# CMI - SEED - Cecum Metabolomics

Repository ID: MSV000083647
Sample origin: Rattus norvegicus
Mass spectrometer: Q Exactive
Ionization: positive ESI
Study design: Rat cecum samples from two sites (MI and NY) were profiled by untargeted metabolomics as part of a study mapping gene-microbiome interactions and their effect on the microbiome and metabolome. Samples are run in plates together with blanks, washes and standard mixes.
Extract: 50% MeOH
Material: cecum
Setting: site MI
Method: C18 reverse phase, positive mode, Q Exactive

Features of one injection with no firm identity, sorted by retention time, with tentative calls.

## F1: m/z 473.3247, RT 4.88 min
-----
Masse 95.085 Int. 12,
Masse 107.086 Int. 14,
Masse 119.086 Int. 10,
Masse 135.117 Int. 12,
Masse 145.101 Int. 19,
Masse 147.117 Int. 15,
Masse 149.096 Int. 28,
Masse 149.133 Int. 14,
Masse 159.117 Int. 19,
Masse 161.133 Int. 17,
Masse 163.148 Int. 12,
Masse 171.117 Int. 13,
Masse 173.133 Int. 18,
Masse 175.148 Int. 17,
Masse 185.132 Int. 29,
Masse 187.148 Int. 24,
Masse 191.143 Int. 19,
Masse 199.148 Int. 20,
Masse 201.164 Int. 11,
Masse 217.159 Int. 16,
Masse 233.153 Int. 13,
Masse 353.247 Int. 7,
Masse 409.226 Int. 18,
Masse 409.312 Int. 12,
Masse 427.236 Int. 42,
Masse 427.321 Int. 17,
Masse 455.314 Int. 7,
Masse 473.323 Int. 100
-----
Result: Tentative composition C29H45O5+. This scan alone may not settle the call. Estimated probability 0.79.
Assigned peaks: m/z 95.085 C7H11+ | m/z 107.086 C8H11+ | m/z 119.086 C9H11+ | m/z 135.117 C10H15+ | m/z 145.101 C11H13+ | m/z 147.117 C11H15+ | m/z 149.096 C10H13O+ | m/z 149.133 C11H17+ | m/z 159.117 C12H15+ | m/z 161.133 C12H17+ | m/z 163.148 C12H19+ | m/z 171.117 C13H15+ | m/z 173.133 C13H17+ | m/z 175.148 C13H19+ | m/z 185.132 C14H17+ | m/z 187.148 C14H19+ | m/z 191.143 C13H19O+ | m/z 199.148 C15H19+ | m/z 201.164 C15H21+ | m/z 217.159 C15H21O+ | m/z 233.153 C15H21O2+ | m/z 353.247 C24H33O2+ | m/z 427.321 C28H43O3+ (loss of CH2O2) | m/z 455.314 C29H43O4+ (loss of H2O) | m/z 473.323 precursor

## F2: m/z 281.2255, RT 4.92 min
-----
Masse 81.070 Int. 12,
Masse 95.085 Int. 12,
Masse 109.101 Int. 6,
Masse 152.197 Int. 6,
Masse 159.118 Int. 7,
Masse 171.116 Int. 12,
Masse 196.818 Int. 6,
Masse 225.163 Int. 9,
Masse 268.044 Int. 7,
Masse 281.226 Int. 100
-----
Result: Tentative composition C21H29+. Estimated probability 0.72.
Possible structures (probability): CCC1=CCC2C3CCC4=CCC=CC4(C)C3=CCC12C as [M+H]+, p=0.16 | pregnenolone, CC(=O)C1CCC2C3CC=C4CC(O)CCC4(C)C3CCC12C as [M+H-2H2O]+, p=0.06 | CC(C)C12CCCCC1C1C=CC=CC1C2C1=CC=CC1 as [M+H]+, p=0.04 | not listed, p=0.74
Assigned peaks: m/z 81.070 C6H9+ | m/z 95.085 C7H11+ | m/z 109.101 C8H13+ | m/z 171.116 C13H15+ | m/z 225.163 C17H21+ (loss of C4H8) | m/z 281.226 precursor

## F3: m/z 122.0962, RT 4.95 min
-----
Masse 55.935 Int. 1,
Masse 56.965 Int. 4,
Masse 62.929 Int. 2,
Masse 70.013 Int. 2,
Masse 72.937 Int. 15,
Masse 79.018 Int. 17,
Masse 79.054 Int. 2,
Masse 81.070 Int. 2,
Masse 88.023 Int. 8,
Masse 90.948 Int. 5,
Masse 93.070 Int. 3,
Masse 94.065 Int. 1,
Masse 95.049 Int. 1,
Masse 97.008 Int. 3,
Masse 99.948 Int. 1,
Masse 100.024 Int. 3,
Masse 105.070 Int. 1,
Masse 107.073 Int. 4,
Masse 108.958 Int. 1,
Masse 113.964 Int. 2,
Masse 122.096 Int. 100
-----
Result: Composition C8H12N+; not identified further. This scan alone may not settle the call.

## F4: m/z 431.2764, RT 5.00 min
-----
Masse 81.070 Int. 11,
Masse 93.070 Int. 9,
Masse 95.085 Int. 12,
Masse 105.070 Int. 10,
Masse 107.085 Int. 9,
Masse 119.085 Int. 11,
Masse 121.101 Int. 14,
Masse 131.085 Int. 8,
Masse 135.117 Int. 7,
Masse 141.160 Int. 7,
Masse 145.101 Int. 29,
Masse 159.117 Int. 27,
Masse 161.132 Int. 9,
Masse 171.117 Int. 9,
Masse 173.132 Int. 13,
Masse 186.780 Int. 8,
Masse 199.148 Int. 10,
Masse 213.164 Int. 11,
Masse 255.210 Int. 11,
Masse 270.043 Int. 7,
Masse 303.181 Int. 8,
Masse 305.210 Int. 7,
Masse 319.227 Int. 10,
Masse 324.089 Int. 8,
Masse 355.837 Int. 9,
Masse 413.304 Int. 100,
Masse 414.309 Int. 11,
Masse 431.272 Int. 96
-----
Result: By mass alone: 173.132 C13H17+, 171.117 C13H15+, 161.132 C12H17+, 159.117 C12H15+, 145.101 C11H13+, 135.117 C10H15+, 131.085 C10H11+, 121.101 C9H13+, 119.085 C9H11+, 107.085 C8H11+, 105.070 C8H9+, 95.085 C7H11+, 93.070 C7H9+, 81.070 C6H9+.

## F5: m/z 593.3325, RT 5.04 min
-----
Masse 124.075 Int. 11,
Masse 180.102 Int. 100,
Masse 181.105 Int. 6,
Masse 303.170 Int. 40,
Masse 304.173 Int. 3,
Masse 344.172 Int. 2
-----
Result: Tentatively Urobilinogen, CCC1=C(C)C(Cc2[nH]c(Cc3[nH]c(CC4NC(=O)C(C)=C4CC)c(C)c3CCC(=O)O)c(CCC(=O)O)c2C)NC1=O (C33H44N4O6, [M+H]+). Estimated probability 0.63.
Possible structures for C33H44N4O6 [M+H]+ (probability): Urobilinogen, CCC1=C(C)C(Cc2[nH]c(Cc3[nH]c(CC4NC(=O)C(C)=C4CC)c(C)c3CCC(=O)O)c(CCC(=O)O)c2C)NC1=O, p=0.63 | CCC1=C(C)C(Cc2[nH]c(Cc3[nH]c(CC4NC(=O)C(CC)=C4C)c(C)c3CCC(=O)O)c(CCC(=O)O)c2C)NC1=O, p=0.06 | not listed, p=0.31
Assigned peaks: m/z 124.075 C7H10NO+ | m/z 180.102 C10H14NO2+ | m/z 303.170 C17H23N2O3+

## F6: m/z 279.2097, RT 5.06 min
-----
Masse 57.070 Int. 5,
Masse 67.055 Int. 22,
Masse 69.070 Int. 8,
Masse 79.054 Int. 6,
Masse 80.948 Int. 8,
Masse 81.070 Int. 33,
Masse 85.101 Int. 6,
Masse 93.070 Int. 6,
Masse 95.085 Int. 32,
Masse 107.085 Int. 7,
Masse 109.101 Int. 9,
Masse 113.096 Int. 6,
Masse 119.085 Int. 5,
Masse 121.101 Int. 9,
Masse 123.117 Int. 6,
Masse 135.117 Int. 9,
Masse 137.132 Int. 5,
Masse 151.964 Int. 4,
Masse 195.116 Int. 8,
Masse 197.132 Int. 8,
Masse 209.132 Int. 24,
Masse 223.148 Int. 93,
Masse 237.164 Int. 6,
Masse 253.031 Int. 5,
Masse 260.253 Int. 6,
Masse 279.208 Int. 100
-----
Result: Losses from the precursor: C4H8 to 223.148. Candidate ion formulas, none certain: C21H27+ (89% of fragment height). Assuming C21H27+: assigned ions: 237.164 C18H21+, 223.148 C17H19+, 209.132 C16H17+, 197.132 C15H17+, 195.116 C15H15+, 137.132 C10H17+, 135.117 C10H15+, 123.117 C9H15+, 121.101 C9H13+, 119.085 C9H11+, 109.101 C8H13+, 107.085 C8H11+, 95.085 C7H11+, 93.070 C7H9+, 85.101 C6H13+, 81.070 C6H9+, 79.054 C6H7+, 69.070 C5H9+, 67.055 C5H7+, 57.070 C4H9+.

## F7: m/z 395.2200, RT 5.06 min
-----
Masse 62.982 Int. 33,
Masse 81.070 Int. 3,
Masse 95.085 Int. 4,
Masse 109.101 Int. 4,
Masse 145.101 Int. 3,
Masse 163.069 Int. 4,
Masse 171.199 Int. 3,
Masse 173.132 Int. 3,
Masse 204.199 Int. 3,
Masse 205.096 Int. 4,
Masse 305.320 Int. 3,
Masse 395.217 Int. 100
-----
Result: By mass alone: 173.132 C13H17+, 145.101 C11H13+, 109.101 C8H13+, 95.085 C7H11+, 81.070 C6H9+.

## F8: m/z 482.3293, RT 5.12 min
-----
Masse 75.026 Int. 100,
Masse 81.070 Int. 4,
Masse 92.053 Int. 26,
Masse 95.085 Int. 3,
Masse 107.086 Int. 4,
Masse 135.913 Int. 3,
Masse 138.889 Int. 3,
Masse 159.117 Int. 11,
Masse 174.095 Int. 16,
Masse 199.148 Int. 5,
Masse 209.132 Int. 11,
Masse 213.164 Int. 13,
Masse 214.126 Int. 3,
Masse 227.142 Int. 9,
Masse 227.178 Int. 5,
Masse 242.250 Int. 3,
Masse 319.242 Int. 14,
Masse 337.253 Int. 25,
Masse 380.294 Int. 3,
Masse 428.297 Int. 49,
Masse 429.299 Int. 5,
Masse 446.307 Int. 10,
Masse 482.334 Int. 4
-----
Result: Tentatively CSCCNC(=O)CCC(C)C1CCC2C3C(O)CC4CC(O)CCC4(C)C3CC(O)C12C (C27H47NO4S, [M+H]+). Estimated probability 0.52.
Possible structures for C27H47NO4S [M+H]+ (probability): CSCCNC(=O)CCC(C)C1CCC2C3C(O)CC4CC(O)CCC4(C)C3CC(O)C12C, p=0.52 | CSCCNC(=O)CCC(C)C1CCC2C3C(O)C(O)C4CC(O)CCC4(C)C3CCC12C, p=0.23 | not listed, p=0.25
Assigned peaks: m/z 75.026 C3H7S+ | m/z 92.053 C3H10NS+ | m/z 159.117 C12H15+ | m/z 174.095 C8H16NOS+ | m/z 199.148 C15H19+ | m/z 209.132 C16H17+ | m/z 213.164 C16H21+ | m/z 227.178 C17H23+ | m/z 319.242 C24H31+ | m/z 337.253 C24H33O+ | m/z 428.297 C27H42NOS+ (loss of 3 H2O) | m/z 446.307 C27H44NO2S+ (loss of 2 H2O) | m/z 482.334 precursor

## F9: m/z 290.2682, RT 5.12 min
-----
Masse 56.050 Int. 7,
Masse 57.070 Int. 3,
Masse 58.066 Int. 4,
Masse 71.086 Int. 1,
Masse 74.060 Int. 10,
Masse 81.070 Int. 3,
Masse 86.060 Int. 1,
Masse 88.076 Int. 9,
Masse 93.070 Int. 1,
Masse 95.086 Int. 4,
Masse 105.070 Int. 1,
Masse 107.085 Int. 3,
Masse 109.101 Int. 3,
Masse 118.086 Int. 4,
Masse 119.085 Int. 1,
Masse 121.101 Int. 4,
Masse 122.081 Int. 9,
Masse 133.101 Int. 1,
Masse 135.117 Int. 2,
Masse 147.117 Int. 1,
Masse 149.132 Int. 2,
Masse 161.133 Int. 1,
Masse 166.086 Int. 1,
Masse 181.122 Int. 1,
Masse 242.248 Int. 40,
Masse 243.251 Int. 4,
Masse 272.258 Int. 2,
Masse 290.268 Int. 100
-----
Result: Likely formula C16H35NO3 ([M+H]+, ion C16H36NO3+). Estimated probability 0.87.
Possible structures for C16H35NO3 [M+H]+ (probability): N,N-bis(2-hydroxyethyl)dodecan-1-amine oxide, CCCCCCCCCCCC[N+]([O-])(CCO)CCO, p=0.49 | not listed, p=0.51
Assigned peaks: m/z 56.050 C3H6N+ | m/z 57.070 C4H9+ | m/z 58.066 C3H8N+ | m/z 74.060 C3H8NO+ | m/z 81.070 C6H9+ | m/z 88.076 C4H10NO+ | m/z 95.086 C7H11+ | m/z 107.085 C8H11+ | m/z 109.101 C8H13+ | m/z 118.086 C5H12NO2+ | m/z 121.101 C9H13+ | m/z 122.081 C4H12NO3+ | m/z 135.117 C10H15+ | m/z 149.132 C11H17+ | m/z 242.248 C15H32NO+ (loss of CH4O2) | m/z 272.258 C16H34NO2+ (loss of H2O) | m/z 290.268 precursor

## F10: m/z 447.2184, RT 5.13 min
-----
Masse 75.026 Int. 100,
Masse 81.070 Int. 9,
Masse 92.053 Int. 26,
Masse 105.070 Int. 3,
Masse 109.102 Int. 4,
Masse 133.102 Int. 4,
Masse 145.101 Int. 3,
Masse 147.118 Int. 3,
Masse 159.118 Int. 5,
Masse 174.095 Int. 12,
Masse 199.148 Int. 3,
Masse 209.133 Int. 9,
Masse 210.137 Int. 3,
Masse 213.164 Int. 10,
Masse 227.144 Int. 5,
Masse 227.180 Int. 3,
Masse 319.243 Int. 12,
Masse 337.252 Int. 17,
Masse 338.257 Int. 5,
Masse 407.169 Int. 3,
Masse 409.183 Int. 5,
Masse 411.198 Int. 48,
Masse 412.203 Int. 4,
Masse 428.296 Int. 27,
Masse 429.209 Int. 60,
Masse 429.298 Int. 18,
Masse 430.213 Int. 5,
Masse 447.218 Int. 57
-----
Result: Losses from the precursor: H2O to 429.209, 2 H2O to 411.198. By mass alone: 81.070 C6H9+. Candidate ion formulas, none certain: C25H35O5S+ (60% of fragment height).

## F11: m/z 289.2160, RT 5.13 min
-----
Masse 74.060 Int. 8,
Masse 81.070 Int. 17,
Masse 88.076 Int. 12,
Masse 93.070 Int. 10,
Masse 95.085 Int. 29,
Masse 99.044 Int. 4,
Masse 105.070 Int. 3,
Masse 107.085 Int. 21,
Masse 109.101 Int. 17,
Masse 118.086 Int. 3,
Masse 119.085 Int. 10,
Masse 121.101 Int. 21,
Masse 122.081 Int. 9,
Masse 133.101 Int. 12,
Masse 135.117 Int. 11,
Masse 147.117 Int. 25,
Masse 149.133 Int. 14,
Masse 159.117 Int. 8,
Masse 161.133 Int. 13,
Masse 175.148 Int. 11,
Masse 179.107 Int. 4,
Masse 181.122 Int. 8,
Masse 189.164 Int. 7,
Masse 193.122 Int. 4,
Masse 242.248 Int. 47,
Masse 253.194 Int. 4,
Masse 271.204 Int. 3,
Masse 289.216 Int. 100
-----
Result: Composition C19H29O2+; not identified further. Estimated probability 1.00.
Assigned peaks: m/z 81.070 C6H9+ | m/z 93.070 C7H9+ | m/z 95.085 C7H11+ | m/z 99.044 C5H7O2+ | m/z 105.070 C8H9+ | m/z 107.085 C8H11+ | m/z 109.101 C8H13+ | m/z 119.085 C9H11+ | m/z 121.101 C9H13+ | m/z 133.101 C10H13+ | m/z 135.117 C10H15+ | m/z 147.117 C11H15+ | m/z 149.133 C11H17+ | m/z 159.117 C12H15+ | m/z 161.133 C12H17+ | m/z 175.148 C13H19+ | m/z 179.107 C11H15O2+ | m/z 181.122 C11H17O2+ | m/z 189.164 C14H21+ | m/z 193.122 C12H17O2+ (loss of C7H12) | m/z 253.194 C19H25+ (loss of 2 H2O) | m/z 289.216 precursor

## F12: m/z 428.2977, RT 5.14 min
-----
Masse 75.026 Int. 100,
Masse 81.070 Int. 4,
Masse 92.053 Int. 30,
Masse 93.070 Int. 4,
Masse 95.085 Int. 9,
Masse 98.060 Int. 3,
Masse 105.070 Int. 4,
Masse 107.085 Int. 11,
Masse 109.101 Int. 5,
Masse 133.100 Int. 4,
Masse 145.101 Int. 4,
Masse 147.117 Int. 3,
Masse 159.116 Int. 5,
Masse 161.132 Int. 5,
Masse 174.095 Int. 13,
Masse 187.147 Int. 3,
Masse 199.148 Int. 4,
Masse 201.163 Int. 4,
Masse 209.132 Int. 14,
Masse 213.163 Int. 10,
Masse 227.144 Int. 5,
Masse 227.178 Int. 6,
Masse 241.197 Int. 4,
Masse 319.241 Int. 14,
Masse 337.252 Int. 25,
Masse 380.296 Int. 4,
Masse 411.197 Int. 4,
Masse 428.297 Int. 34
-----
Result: Tentative composition C27H42NOS+. Estimated probability 0.51.
Possible structures for C27H45NO3S [M+H-2H2O]+ (probability): CSCCNC(=O)CCC(C)C1CCC2C3C=CC4CC(O)CCC4(C)C3CC(O)C12C (in silico), p=0.19 | not listed, p=0.81
Assigned peaks: m/z 75.026 C3H7S+ | m/z 81.070 C6H9+ | m/z 92.053 C3H10NS+ | m/z 95.085 C7H11+ | m/z 107.085 C8H11+ | m/z 109.101 C8H13+ | m/z 145.101 C11H13+ | m/z 159.116 C12H15+ | m/z 161.132 C12H17+ | m/z 174.095 C8H16NOS+ | m/z 199.148 C15H19+ | m/z 209.132 C16H17+ | m/z 213.163 C16H21+ | m/z 227.144 C16H19O+ | m/z 319.241 C24H31+ | m/z 337.252 C24H33O+ (loss of C3H9NS) | m/z 428.297 precursor

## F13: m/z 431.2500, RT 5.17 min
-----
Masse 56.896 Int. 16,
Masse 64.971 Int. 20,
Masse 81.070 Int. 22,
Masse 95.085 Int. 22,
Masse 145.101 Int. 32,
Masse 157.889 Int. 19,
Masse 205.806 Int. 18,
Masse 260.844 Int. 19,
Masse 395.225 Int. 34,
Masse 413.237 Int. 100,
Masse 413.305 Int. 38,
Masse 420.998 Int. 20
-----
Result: By mass alone: 145.101 C11H13+, 95.085 C7H11+, 81.070 C6H9+.

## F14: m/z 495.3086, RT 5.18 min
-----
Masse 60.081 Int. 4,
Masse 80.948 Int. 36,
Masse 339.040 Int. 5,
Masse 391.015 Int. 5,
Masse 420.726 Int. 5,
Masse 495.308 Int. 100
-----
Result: Tentative composition C29H44NaO5+. Another ion of the same compound would help confirm this.

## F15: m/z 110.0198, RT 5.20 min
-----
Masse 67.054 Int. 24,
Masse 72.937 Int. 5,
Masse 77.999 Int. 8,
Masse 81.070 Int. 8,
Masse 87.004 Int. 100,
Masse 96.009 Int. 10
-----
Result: Not annotated.

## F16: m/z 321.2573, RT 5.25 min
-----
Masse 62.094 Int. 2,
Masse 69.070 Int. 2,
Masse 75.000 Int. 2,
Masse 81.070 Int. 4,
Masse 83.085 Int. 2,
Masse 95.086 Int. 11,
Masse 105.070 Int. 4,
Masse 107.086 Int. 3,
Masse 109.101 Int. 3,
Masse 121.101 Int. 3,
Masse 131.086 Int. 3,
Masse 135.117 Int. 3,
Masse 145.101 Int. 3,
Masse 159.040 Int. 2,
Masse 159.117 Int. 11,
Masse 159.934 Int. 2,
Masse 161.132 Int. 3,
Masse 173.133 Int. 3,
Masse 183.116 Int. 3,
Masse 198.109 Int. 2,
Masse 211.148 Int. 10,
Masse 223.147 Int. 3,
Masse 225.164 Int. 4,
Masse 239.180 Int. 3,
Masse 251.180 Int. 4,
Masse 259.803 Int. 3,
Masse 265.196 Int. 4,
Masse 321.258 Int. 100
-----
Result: Tentative composition C24H33+. Estimated probability 0.87.
Possible structures for C24H36O2 [M+H-2H2O]+ (probability): CC12CCC(O)CC1=CC(O)C1C2CCC2(C)C(C3=CCCC3)CCC12, p=0.30 | CC#CC(C)(O)C1CCC2C3CC=C4CC(O)CCC4(C)C3CCC21C, p=0.07 | CC12CCC(C3=CCCC3)CC1=CC(O)C1C2CCC2(C)C(O)CCC12, p=0.07 | C=CCC1(O)CC2C3CC=C4CC(O)CCC4(C)C3CCC2(C)C1=CC, p=0.04 | not listed, p=0.52
Assigned peaks: m/z 69.070 C5H9+ | m/z 81.070 C6H9+ | m/z 83.085 C6H11+ | m/z 95.086 C7H11+ | m/z 105.070 C8H9+ | m/z 107.086 C8H11+ | m/z 109.101 C8H13+ | m/z 121.101 C9H13+ | m/z 131.086 C10H11+ | m/z 135.117 C10H15+ | m/z 145.101 C11H13+ | m/z 159.117 C12H15+ | m/z 161.132 C12H17+ | m/z 173.133 C13H17+ | m/z 183.116 C14H15+ | m/z 211.148 C16H19+ | m/z 223.147 C17H19+ (loss of C7H14) | m/z 225.164 C17H21+ (loss of C7H12) | m/z 239.180 C18H23+ (loss of C6H10) | m/z 251.180 C19H23+ (loss of C5H10) | m/z 321.258 precursor

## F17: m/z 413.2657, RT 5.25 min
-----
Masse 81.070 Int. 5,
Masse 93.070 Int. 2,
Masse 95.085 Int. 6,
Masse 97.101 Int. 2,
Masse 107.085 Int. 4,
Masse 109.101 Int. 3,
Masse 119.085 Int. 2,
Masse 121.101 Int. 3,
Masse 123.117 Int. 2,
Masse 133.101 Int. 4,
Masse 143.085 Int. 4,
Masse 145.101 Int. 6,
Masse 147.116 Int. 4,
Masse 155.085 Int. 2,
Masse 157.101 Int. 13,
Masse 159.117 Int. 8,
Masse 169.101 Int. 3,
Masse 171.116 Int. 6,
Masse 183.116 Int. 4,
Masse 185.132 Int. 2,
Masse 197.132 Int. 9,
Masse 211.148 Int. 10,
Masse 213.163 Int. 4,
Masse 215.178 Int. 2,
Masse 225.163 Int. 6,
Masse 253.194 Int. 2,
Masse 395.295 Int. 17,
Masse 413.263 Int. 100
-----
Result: By mass alone: 169.101 C13H13+, 159.117 C12H15+, 157.101 C12H13+, 155.085 C12H11+, 147.116 C11H15+, 145.101 C11H13+, 143.085 C11H11+, 133.101 C10H13+, 123.117 C9H15+, 121.101 C9H13+, 119.085 C9H11+, 109.101 C8H13+, 107.085 C8H11+, 97.101 C7H13+, 95.085 C7H11+, 93.070 C7H9+, 81.070 C6H9+.

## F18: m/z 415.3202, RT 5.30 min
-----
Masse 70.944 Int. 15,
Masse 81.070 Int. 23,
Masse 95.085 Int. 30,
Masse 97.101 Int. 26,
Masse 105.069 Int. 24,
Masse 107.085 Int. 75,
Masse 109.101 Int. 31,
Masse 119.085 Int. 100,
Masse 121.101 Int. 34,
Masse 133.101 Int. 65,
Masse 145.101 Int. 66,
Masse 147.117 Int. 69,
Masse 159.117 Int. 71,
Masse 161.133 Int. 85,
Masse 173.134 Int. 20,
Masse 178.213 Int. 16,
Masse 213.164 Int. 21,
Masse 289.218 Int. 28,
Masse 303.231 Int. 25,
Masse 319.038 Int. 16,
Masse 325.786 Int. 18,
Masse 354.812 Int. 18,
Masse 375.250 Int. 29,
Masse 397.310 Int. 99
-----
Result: Tentative composition C27H43O3+. Another ion of the same compound would help confirm this. Estimated probability 0.85.
Assigned peaks: m/z 81.070 C6H9+ | m/z 95.085 C7H11+ | m/z 97.101 C7H13+ | m/z 105.069 C8H9+ | m/z 107.085 C8H11+ | m/z 109.101 C8H13+ | m/z 119.085 C9H11+ | m/z 121.101 C9H13+ | m/z 133.101 C10H13+ | m/z 145.101 C11H13+ | m/z 147.117 C11H15+ | m/z 159.117 C12H15+ | m/z 161.133 C12H17+ | m/z 213.164 C16H21+ | m/z 303.231 C20H31O2+ | m/z 397.310 C27H41O2+ (loss of H2O)

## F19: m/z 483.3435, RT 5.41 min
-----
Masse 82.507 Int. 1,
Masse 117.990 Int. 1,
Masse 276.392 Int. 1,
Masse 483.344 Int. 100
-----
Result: Tentative composition C29H48NaO4+. This scan alone may not settle the call.
